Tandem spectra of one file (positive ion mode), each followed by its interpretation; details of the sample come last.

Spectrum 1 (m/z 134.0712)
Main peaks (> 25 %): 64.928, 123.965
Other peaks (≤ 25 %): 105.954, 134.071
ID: The ion is C7H8N3+. Some main peaks are unassigned, so the spectrum may be mixed. Eluted at 13.1 min.

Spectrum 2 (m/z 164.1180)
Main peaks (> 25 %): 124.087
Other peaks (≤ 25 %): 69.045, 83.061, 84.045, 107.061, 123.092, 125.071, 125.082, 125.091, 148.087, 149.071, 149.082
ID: C9H14N3+; most likely C9H13N3 as [M+H]+. No structure assigned. Eluted at 13.8 min.
Peak assignments: 148.087 C8H10N3+; 124.087 C6H10N3+; 83.061 C4H7N2+
Chance of each structure for C9H13N3 [M+H]+: C=C(C)Nc1nc(C)cc(C)n1 (in silico) 0.13; something else 0.87

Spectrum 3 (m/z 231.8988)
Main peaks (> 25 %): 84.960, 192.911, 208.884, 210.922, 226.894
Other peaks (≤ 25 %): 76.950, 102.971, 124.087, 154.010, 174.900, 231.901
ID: Likely inorganic or metal-containing ion. Eluted at 14.1 min.

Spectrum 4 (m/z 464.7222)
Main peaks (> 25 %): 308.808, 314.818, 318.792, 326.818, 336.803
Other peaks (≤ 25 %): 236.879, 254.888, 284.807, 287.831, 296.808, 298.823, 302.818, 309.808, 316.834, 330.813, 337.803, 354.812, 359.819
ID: Likely inorganic or metal-containing ion. Eluted at 14.1 min.

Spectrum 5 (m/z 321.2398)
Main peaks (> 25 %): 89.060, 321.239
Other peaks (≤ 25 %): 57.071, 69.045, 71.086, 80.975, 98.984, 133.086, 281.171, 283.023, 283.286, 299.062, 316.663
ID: Ion formula probably C18H34NaO3+. Another ion of the same compound would help confirm this. Eluted at 10.5 min.

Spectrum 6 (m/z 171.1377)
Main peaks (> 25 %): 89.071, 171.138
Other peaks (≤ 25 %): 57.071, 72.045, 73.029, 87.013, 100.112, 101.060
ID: C10H19O2+; most likely C10H18O2 as [M+H]+. No structure assigned. Eluted at 10.8 min.

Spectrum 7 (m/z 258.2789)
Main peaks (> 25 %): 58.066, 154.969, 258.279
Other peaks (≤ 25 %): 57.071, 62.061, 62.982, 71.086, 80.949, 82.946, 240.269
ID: C16H36NO+; most likely C16H35NO as [M+H]+. No structure assigned. Eluted at 13.9 min.

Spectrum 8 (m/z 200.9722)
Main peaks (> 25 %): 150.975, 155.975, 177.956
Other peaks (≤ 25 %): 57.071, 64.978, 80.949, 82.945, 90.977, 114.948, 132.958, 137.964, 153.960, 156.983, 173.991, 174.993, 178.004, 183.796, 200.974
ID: Likely inorganic or metal-containing ion. Eluted at 13.9 min.

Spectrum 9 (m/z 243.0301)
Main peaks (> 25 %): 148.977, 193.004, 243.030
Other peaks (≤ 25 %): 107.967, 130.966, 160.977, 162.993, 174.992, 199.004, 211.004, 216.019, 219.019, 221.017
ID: Likely metal adduct ion. Eluted at 13.8 min.

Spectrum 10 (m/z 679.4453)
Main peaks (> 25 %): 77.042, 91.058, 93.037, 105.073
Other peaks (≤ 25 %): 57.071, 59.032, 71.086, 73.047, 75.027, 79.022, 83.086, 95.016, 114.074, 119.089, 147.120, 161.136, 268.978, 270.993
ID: Unknown. Eluted at 11.6 min.

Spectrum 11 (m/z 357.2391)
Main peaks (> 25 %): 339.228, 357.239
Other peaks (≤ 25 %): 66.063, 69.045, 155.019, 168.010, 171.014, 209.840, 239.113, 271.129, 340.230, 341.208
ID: Mass differences fit H2O to 339.228. Candidate ion formulas, none certain: C18H33N2O5+ 0.41. Eluted at 10.5 min.

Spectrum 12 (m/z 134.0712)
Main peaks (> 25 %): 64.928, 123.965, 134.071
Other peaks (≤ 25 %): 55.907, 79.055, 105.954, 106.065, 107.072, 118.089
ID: The ion is C7H8N3+. Some main peaks are unassigned, so the spectrum may be mixed. Eluted at 12.6 min.

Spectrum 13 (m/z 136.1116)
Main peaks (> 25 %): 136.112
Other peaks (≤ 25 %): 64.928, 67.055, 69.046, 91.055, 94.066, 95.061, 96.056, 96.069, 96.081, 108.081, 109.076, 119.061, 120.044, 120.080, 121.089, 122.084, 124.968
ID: The ion is C9H14N+. Eluted at 13.8 min.

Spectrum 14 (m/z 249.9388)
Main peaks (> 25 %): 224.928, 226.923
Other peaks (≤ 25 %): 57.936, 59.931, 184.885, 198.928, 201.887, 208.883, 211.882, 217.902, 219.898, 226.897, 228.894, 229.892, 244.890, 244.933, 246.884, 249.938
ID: Likely inorganic or metal-containing ion. Eluted at 14.1 min.

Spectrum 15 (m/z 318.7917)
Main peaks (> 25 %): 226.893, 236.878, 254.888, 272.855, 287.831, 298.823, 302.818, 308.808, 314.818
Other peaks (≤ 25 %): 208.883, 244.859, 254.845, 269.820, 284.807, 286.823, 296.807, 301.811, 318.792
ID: Likely inorganic or metal-containing ion. Eluted at 14.1 min.

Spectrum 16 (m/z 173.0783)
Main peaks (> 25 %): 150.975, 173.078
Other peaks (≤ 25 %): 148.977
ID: Likely inorganic or metal-containing ion. Eluted at 13.3 min.

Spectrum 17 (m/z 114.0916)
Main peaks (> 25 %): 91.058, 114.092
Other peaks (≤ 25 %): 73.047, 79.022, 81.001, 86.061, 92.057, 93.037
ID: Ion formula probably C6H12NO+. This spectrum alone may not be enough to confirm it. Eluted at 12.1 min.

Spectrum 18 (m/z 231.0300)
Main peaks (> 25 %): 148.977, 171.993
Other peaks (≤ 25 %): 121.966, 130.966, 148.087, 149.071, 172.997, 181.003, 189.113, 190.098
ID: Likely iron adduct ion: FeC6H13N3O3+. Eluted at 13.8 min.

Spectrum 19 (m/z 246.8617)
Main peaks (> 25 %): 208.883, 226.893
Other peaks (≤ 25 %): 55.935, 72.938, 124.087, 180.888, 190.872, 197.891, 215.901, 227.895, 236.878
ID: Likely inorganic or metal-containing ion. Eluted at 14.1 min.

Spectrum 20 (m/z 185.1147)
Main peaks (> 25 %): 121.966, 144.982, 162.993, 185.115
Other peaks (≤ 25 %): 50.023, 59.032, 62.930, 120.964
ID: Likely inorganic or metal-containing ion. Eluted at 13.0 min.

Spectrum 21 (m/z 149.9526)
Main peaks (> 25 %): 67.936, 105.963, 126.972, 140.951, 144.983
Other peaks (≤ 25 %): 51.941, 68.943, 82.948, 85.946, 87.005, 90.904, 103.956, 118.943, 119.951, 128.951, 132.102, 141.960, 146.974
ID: Likely inorganic or metal-containing ion. Eluted at 14.1 min.

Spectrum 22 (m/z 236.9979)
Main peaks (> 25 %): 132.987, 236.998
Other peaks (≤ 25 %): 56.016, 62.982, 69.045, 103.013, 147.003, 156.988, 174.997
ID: Candidate ion formulas, none certain: C7H10O5PS+ 0.20. Eluted at 13.9 min.

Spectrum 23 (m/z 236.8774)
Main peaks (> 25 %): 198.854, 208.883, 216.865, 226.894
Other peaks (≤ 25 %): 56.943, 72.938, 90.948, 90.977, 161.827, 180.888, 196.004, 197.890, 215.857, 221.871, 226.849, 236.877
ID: Likely inorganic or metal-containing ion. Eluted at 14.1 min.

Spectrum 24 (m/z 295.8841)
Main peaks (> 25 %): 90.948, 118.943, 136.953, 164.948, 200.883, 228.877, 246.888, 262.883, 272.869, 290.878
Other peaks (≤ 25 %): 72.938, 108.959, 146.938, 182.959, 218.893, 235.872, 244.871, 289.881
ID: Likely inorganic or metal-containing ion. Eluted at 14.2 min.

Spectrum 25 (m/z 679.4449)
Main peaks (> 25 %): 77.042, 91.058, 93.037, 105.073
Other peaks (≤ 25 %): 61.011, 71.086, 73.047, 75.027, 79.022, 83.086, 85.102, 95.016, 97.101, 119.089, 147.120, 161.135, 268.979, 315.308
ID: Unknown. Eluted at 11.1 min.

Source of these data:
Organism listed for the study: Rattus norvegicus
Instrument: Q Exactive
Study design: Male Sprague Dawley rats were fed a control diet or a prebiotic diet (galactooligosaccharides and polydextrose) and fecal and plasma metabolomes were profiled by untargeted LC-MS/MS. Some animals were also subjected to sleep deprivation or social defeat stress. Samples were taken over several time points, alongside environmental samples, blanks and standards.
Sample metadata: method: wash method
Project: ONR Primary - Stool and Plasma
Keywords: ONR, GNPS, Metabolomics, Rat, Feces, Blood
